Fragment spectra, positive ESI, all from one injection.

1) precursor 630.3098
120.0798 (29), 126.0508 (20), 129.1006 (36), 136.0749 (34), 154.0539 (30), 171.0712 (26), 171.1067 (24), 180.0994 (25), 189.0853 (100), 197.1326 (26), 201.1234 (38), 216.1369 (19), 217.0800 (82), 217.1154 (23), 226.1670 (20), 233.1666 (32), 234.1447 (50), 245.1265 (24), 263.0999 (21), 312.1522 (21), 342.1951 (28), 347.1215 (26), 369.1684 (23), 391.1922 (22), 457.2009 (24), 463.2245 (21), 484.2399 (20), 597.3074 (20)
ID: Fragments with one fitting formula: 120.0798 C8H10N+. Possible markers: 120.0798 (phenylalanine immonium). tR 4.4 min.

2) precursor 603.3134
102.0558 (26), 110.0697 (20, C5H8N3+), 112.0873 (20), 143.1166 (18, C7H15N2O+), 145.0510 (18), 159.0899 (41, C10H11N2+), 171.1139 (53), 180.1003 (22, C10H14NO2+), 229.1521 (38), 255.1165 (18), 273.1730 (18), 288.1453 (18), 300.1560 (30), 301.1535 (22, C17H21N2O3+), 303.1743 (20), 304.1607 (28, C11H22N5O5+), 313.1995 (22), 315.0703 (20, C14H11N4O5+), 329.6699 (24), 343.1609 (100), 343.2060 (20), 344.1725 (22, C19H24N2O4+•), 346.1813 (21, C14H26N4O6+•), 400.1099 (23), 439.0947 (19), 468.2378 (18), 471.0624 (17), 600.8226 (18)
ID: C29H43N6O8+; most likely C29H42N6O8 as [M+H]+. No structure assigned. Class: Polypeptides. A better scan would help confirm this. Estimated probability 0.92. tR 4.7 min.

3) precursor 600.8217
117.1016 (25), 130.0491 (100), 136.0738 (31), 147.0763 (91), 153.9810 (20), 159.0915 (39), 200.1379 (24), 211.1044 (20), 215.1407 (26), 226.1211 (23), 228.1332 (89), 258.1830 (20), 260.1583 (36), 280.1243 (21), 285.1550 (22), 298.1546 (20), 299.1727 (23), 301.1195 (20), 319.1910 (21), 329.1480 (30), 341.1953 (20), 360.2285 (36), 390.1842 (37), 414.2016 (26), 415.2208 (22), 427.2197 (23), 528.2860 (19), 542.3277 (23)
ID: Fragments with one fitting formula: 130.0491 C5H8NO3+, 117.1016 C5H13N2O+. tR 4.0 min.

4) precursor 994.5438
126.0511 (5), 136.0766 (5), 178.0982 (4), 185.0864 (4), 195.1108 (5, C10H15N2O2+), 227.1766 (5), 324.2232 (4), 332.1360 (8), 333.1346 (4), 411.1953 (7), 508.2379 (8), 518.0613 (4), 574.2757 (4), 576.2781 (4), 655.2911 (6), 671.3232 (13), 672.3274 (5), 673.3250 (4), 707.2297 (4), 750.3542 (6), 751.4624 (4), 768.3732 (100), 768.4852 (4), 769.3798 (44), 770.3838 (15), 771.3978 (4), 836.8341 (4), 994.5469 (17, C46H76N9O15+ (precursor))
ID: Best ion formula, uncertain: C46H76N9O15+. Estimated probability 0.66. tR 4.4 min.

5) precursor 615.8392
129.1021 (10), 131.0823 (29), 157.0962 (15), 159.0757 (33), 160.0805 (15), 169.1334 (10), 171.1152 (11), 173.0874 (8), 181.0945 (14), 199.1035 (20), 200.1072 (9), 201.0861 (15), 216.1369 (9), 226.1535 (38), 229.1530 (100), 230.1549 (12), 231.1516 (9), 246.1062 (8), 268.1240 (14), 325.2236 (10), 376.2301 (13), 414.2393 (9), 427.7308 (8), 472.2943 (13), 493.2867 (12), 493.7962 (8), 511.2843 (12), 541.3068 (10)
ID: Fragments with one fitting formula: 171.1152 C13H15+, 169.1334 C9H17N2O+, 129.1021 C6H13N2O+. tR 4.4 min.

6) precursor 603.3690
129.1058 (27), 143.1167 (47, C7H15N2O+), 144.1149 (23), 159.0920 (44), 161.0908 (19, C6H13N2O3+), 166.0910 (22), 171.0775 (44, C10H9N3+•), 171.1110 (100, C8H15N2O2+), 172.1146 (19), 173.1280 (52, C8H17N2O2+), 183.1084 (20, C4H15N4O4+), 189.0837 (19), 201.1211 (34), 215.1359 (23), 254.1503 (38), 258.1572 (35), 280.1284 (19, C13H18N3O4+), 284.1586 (30, C13H22N3O4+), 319.1917 (34), 323.1707 (26, C15H23N4O4+), 341.1784 (87), 355.1952 (27), 359.1872 (41, C10H27N6O8+), 384.1528 (24, C17H24N2O8+•), 426.2913 (20), 444.2796 (21, C20H38N5O6+ (C7H13NO3 lost)), 454.2657 (27), 472.2706 (20)
ID: C27H51N6O9+; most likely C27H50N6O9 as [M+H]+. No structure assigned. A better scan would help confirm this. Estimated probability 0.89. tR 4.2 min.

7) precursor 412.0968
136.0769 (1), 231.0551 (15), 232.0581 (3), 272.1237 (1), 273.0870 (1), 294.1240 (2), 295.1317 (1), 314.1291 (90, C17H17FN3O2+ (H2O4S lost)), 315.1320 (20), 316.1368 (2), 332.1396 (100, C17H19FN3O3+ (SO3 lost)), 333.1422 (20), 334.1429 (2)
ID: Tentatively sulfociprofloxacin, O=C(O)c1cn(C2CC2)c2cc(N3CCN(S(=O)(=O)O)CC3)c(F)cc2c1=O (C17H18FN3O6S, [M+H]+). Class: Quinolines and derivatives. Estimated probability 0.69. tR 4.2 min.
Ranked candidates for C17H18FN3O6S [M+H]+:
sulfociprofloxacin, O=C(O)c1cn(C2CC2)c2cc(N3CCN(S(=O)(=O)O)CC3)c(F)cc2c1=O (69%)
something else (31%)

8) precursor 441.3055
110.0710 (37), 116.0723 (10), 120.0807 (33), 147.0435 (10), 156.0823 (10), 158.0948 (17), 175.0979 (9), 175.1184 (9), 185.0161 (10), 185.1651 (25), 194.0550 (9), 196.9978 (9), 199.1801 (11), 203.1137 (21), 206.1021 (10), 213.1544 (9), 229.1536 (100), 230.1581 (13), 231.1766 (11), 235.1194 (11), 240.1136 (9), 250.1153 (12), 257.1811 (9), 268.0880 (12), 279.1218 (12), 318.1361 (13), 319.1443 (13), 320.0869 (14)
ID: Fragments with one fitting formula: 158.0948 C11H12N+, 120.0807 C8H10N+. Possible markers: 120.0807 (phenylalanine immonium). tR 4.2 min.

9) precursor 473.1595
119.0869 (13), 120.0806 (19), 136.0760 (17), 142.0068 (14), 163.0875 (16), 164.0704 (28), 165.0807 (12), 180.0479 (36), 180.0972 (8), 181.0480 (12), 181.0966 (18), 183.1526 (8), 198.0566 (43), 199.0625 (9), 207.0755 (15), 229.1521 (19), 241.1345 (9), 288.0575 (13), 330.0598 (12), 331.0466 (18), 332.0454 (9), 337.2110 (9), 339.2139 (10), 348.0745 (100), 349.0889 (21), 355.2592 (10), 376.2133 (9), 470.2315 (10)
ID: Fragments with one fitting formula: 120.0806 C8H10N+. Possible markers: 120.0806 (phenylalanine immonium). tR 4.7 min.

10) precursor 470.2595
101.0713 (22, C4H9N2O+), 110.0719 (9), 120.0801 (9, C8H10N+), 129.1008 (10, C6H13N2O+), 130.0490 (6, C5H8NO3+), 132.1014 (26, C6H14NO2+), 156.8381 (6), 170.0681 (7), 183.1124 (100, C9H15N2O2+), 184.1110 (14, C13H14N+), 190.0929 (7, C5H12N5O3+), 196.1406 (10), 197.1281 (18, C10H17N2O2+), 198.1294 (8), 199.1070 (10, C9H15N2O3+), 211.1043 (22), 215.1430 (7, C15H19O+), 228.1309 (13), 229.1510 (16), 242.1471 (42, C11H20N3O3+), 243.1304 (54, C9H17N5O3+•), 244.0972 (6), 244.1358 (14), 260.1601 (12, C11H22N3O4+), 274.1281 (7, C12H20NO6+ (C9H16N4O lost)), 336.9568 (7), 339.1633 (24, C15H23N4O5+ (C6H13NO2 lost)), 397.2521 (7)
ID: C21H36N5O7+; most likely C21H35N5O7 as [M+H]+. No structure assigned. Estimated probability 0.83. tR 4.0 min.
Ranked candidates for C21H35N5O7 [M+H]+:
CC(C)CC(NC(=O)C(CCC(N)=O)NC(=O)C(NC(=O)C1CCC(=O)N1)C(C)C)C(=O)O (in silico) (8%)
CCC(C)C(NC(=O)C(CCC(N)=O)NC(=O)C(NC(=O)C1CCC(=O)N1)C(C)C)C(=O)O (in silico) (7%)
something else (85%)

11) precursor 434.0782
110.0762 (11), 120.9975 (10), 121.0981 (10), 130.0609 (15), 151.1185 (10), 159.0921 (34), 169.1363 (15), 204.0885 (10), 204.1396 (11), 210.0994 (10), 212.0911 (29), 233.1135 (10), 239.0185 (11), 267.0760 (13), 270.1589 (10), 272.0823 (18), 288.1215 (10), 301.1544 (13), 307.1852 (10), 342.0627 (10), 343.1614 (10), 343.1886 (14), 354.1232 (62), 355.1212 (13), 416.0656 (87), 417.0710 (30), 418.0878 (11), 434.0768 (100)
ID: The ion is C17H18FN3NaO6S+. This ion alone may not settle the call. tR 4.3 min.

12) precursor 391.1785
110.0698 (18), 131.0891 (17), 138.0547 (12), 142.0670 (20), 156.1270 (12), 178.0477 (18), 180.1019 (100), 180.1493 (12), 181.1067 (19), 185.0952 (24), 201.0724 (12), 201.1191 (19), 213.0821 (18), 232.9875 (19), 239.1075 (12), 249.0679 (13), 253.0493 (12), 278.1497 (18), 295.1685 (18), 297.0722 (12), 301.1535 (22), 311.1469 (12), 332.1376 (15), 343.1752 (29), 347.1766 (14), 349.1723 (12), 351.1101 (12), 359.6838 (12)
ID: Losses from the precursor: CH4S to 343.1752. Fragments with one fitting formula: 138.0547 C7H8NO2+. tR 4.3 min.

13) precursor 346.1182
112.0452 (8), 130.9938 (7), 136.0744 (7, C8H10NO+), 146.0690 (7), 153.0674 (12), 156.0774 (9), 162.0800 (7), 180.0966 (7), 204.9840 (8), 216.0369 (9), 217.0378 (55), 229.0422 (7), 231.0568 (12), 235.0504 (20, C11H8FN2O3+ (C6H9NO lost)), 238.1466 (7), 252.0589 (7), 253.8197 (8), 258.0661 (14), 259.0672 (8), 281.0849 (7), 286.0605 (25, C14H9FN3O3+ (C3H8O lost)), 287.0699 (52, C16H12FO4+ (CH5N3 lost)), 288.0736 (12), 328.1064 (100, C17H15FN3O3+ (H2O lost)), 329.1098 (22), 330.1154 (8), 340.1903 (8), 346.1193 (74, C17H17FN3O4+ (precursor))
ID: Tentatively 3-oxociprofloxacin, O=C1CN(c2cc3c(cc2F)c(=O)c(C(=O)O)cn3C2CC2)CCN1 (C17H16FN3O4, [M+H]+). Class: Quinolines and derivatives. Estimated probability 0.67. tR 4.7 min.
Ranked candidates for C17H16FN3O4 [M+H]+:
3-oxociprofloxacin, O=C1CN(c2cc3c(cc2F)c(=O)c(C(=O)O)cn3C2CC2)CCN1 (67%)
something else (33%)

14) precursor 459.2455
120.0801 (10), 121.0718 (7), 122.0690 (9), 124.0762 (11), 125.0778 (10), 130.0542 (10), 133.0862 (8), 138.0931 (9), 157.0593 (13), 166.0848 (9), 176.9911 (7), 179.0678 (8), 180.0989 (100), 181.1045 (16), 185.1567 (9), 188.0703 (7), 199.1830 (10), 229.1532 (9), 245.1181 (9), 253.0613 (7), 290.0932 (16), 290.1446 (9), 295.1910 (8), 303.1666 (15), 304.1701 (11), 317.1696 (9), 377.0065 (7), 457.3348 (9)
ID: Fragments with one fitting formula: 157.0593 C6H9N2O3+, 133.0862 C6H13O3+, 120.0801 C8H10N+. tR 4.7 min.

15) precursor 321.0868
144.0795 (12, C10H10N+ (C5H4FNO5 lost)), 160.0786 (15), 166.0151 (10), 167.0797 (18, C8H11N2O2+ (C7H3FO3 lost)), 180.1059 (18), 181.9870 (11), 198.1323 (12), 212.0795 (10), 216.1136 (11), 217.0401 (69, C11H6FN2O2+ (C4H8O3 lost)), 218.0441 (15), 229.1309 (10), 236.0664 (10, C12H12O5+•), 241.0957 (15), 243.1171 (13), 245.1514 (11), 255.1112 (39), 256.1032 (15), 257.0698 (12, C14H10FN2O2+ (CH2O2 + H2O lost)), 257.1296 (12), 262.0399 (30), 269.1047 (10), 275.0808 (14, C14H12FN2O3+ (CH2O2 lost)), 283.1068 (15), 303.0761 (100, C15H12FN2O4+ (H2O lost)), 304.0904 (20), 305.0984 (10), 321.0865 (74, C15H14FN2O5+ (precursor))
ID: Tentatively O=C(O)CNc1cc2c(cc1F)c(=O)c(C(=O)O)cn2C1CC1 (C15H13FN2O5, [M+H]+). A better scan would help confirm this. Estimated probability 0.56. tR 4.4 min.
Ranked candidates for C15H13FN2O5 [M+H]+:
O=C(O)CNc1cc2c(cc1F)c(=O)c(C(=O)O)cn2C1CC1 (56%)
something else (44%)

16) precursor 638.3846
127.0837 (7), 153.1017 (6, C8H13N2O+), 159.0901 (6, C10H11N2+), 172.0726 (6), 183.1492 (19, C10H19N2O+), 186.1224 (23, C8H16N3O2+), 186.1548 (7), 201.0950 (5), 201.1230 (5, C9H17N2O3+), 211.1427 (11, C11H19N2O2+), 213.1125 (6, C12H13N4+), 214.1190 (17), 215.1374 (100, C10H19N2O3+), 216.1404 (16), 229.1536 (8, C11H21N2O3+), 245.0734 (6), 252.1271 (5), 282.1826 (5, C19H24NO+), 286.1844 (6, C12H24N5O3+), 293.1538 (6), 307.1361 (5), 311.1723 (13), 314.1178 (6), 332.1429 (10), 333.1385 (6), 424.2541 (5, C20H34N5O5+), 425.2705 (9, C16H37N6O7+), 426.2728 (8, C25H36N3O3+)
ID: C30H52N7O8+; most likely C30H51N7O8 as [M+H]+. No structure assigned. Class: Polypeptides. A better scan would help confirm this. Estimated probability 0.86. tR 4.3 min.

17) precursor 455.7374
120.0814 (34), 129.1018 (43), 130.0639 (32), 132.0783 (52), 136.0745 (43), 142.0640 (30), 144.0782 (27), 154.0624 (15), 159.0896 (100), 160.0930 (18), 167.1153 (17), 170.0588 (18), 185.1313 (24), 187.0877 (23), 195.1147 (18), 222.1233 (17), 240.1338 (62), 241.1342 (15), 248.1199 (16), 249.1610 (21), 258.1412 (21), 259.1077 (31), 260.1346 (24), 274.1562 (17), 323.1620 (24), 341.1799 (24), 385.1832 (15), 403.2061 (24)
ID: Fragments with one fitting formula: 142.0640 C10H8N+, 130.0639 C9H8N+, 129.1018 C6H13N2O+. Possible markers: 130.0639 (indole methylene). tR 4.2 min.

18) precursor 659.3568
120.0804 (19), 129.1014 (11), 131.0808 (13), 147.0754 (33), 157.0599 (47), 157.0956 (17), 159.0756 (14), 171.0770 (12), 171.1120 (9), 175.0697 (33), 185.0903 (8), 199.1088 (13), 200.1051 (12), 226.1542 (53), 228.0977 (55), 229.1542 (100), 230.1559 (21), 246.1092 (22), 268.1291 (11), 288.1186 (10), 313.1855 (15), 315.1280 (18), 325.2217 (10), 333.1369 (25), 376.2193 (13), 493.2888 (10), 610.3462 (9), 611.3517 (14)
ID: Losses from the precursor: CH4S to 611.3517. Fragments with one fitting formula: 157.0599 C6H9N2O3+, 147.0754 C5H11N2O3+, 131.0808 C5H11N2O2+, 120.0804 C8H10N+. Possible markers: 120.0804 (phenylalanine immonium). tR 4.4 min.

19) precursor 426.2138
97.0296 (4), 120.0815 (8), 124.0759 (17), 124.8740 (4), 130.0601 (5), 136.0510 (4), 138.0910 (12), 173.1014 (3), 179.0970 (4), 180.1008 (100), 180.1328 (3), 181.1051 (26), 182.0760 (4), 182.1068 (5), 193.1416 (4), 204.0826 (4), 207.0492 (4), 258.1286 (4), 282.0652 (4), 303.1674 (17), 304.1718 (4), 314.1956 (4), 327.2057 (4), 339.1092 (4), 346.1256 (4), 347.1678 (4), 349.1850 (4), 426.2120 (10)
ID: Fragments with one fitting formula: 138.0910 C8H12NO+, 124.0759 C7H10NO+. tR 4.5 min.

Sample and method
Organisms in the study include: Homo sapiens, Rattus norvegicus
MS platform: maXis
Preparation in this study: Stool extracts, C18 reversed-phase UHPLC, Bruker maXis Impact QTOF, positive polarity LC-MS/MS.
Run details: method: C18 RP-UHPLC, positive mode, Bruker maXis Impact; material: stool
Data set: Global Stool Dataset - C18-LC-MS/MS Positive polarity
